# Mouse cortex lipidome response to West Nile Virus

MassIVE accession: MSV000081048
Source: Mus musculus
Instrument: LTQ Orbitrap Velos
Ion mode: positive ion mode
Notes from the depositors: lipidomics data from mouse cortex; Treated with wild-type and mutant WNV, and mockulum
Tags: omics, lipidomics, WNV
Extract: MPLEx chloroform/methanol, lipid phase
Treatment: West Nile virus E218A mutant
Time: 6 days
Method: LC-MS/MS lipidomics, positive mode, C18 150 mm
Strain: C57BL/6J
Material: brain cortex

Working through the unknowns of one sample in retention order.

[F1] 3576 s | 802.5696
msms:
  95.0854: 9  # C7H11+
  97.0646: 7  # C6H9O+
  120.9658: 70
  121.1009: 9  # C9H13+
  135.1165: 8  # C10H15+
  145.9973: 15  # C2H6NNaO3P+
  164.0079: 100  # C2H8NNaO4P+
  176.9920: 7  # C3H7NaO5P+
  184.0729: 38
  307.2989: 34  # C21H39O+
  414.2733: 11  # C20H42NNaO4P+
  445.2675: 9  # C21H43NaO6P+
  491.2524: 44  # C25H41NaO6P+
  639.5693: 16
  661.5513: 65  # C43H74NaO3+ loss of C2H8NO4P
  679.5615: 10
  759.5276: 84  # C43H77NaO7P+ loss of C2H5N
  802.5707: 8  # C45H82NNaO7P+ precursor
Ion formula probably C45H82NNaO7P+. Class: Glycerophospholipids. Confidence 0.88.

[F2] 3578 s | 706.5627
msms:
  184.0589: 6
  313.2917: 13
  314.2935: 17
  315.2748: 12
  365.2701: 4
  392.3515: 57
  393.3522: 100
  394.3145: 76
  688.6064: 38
Ion formula probably C39H79NO7P+. What was isolated is the M+2 isotope of that ion. Confidence 0.54.

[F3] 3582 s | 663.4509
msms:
  439.2027: 13  # C26H32O4P+
  495.2648: 100  # C30H40O4P+ loss of C12H24
  551.3279: 68  # C34H48O4P+ loss of C8H16
  607.3900: 22  # C38H56O4P+ loss of C4H8
[M+H]+ of C42H63O4P, probably Tris(2,4-di-tert-butylphenyl)phosphate, CC(C)(C)c1ccc(OP(=O)(Oc2ccc(C(C)(C)C)cc2C(C)(C)C)Oc2ccc(C(C)(C)C)cc2C(C)(C)C)c(C(C)(C)C)c1. Class: Organic phosphoric acids and derivatives. Confidence 0.80.
Candidates for C42H63O4P [M+H]+, with the chance of each: Tris(2,4-di-tert-butylphenyl)phosphate, CC(C)(C)c1ccc(OP(=O)(Oc2ccc(C(C)(C)C)cc2C(C)(C)C)Oc2ccc(C(C)(C)C)cc2C(C)(C)C)c(C(C)(C)C)c1, p=0.80; tris(3,5-ditert-butylphenyl) phosphate, CC(C)(C)c1cc(OP(=O)(Oc2cc(C(C)(C)C)cc(C(C)(C)C)c2)Oc2cc(C(C)(C)C)cc(C(C)(C)C)c2)cc(C(C)(C)C)c1, p=0.04; other, p=0.16

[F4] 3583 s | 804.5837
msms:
  385.4604: 5
  415.3002: 8  # C30H39O+
  416.3455: 5
  420.4575: 10  # C29H58N+
  510.4148: 4
  663.6938: 13
  681.6405: 10  # C46H83NO2+•
  760.9100: 15
  761.5675: 100  # C45H80NO6P+•
  786.6838: 7
Ion formula probably C47H83NO7P+. Class: Glycerophospholipids. This scan alone may not settle the call. Confidence 0.86.

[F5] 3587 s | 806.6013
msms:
  184.0121: 15
  385.2421: 8
  386.2983: 19
  387.3877: 10
  389.3307: 28
  390.3259: 24
  392.3236: 5
  417.3976: 8
  418.3676: 100  # C27H48NO2+
  420.3491: 33
  421.3503: 59
  422.3347: 34
  665.7726: 7
  763.6467: 7
  788.6835: 44
Ion formula probably C47H85NO7P+. This scan alone may not settle the call. Confidence 0.78.

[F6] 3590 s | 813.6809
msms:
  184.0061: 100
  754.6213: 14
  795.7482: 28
Ion formula probably C47H94N2O6P+. Confidence 0.53.

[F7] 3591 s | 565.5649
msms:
  281.2950: 24  # C18H37N2+
  282.2789: 98  # C18H36NO+
  299.3054: 35  # C18H39N2O+
  309.3262: 24  # C20H41N2+
  310.3101: 100  # C20H40NO+
  327.3366: 34  # C20H43N2O+
Likely N-[2-(hexadecanoylamino)ethyl]octadecanamide, CCCCCCCCCCCCCCCCCC(=O)NCCNC(=O)CCCCCCCCCCCCCCC or a close isomer (C36H72N2O2, [M+H]+). Class: Fatty Acyls. Confidence 0.73.
Candidates for C36H72N2O2 [M+H]+, with the chance of each: N-[2-(hexadecanoylamino)ethyl]octadecanamide, CCCCCCCCCCCCCCCCCC(=O)NCCNC(=O)CCCCCCCCCCCCCCC, p=0.73; other, p=0.27

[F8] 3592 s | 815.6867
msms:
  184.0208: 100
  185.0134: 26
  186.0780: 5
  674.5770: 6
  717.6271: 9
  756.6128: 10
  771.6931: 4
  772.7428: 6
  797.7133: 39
Ion formula probably C47H94N2O6P+. What was isolated is the M+2 isotope of that ion.
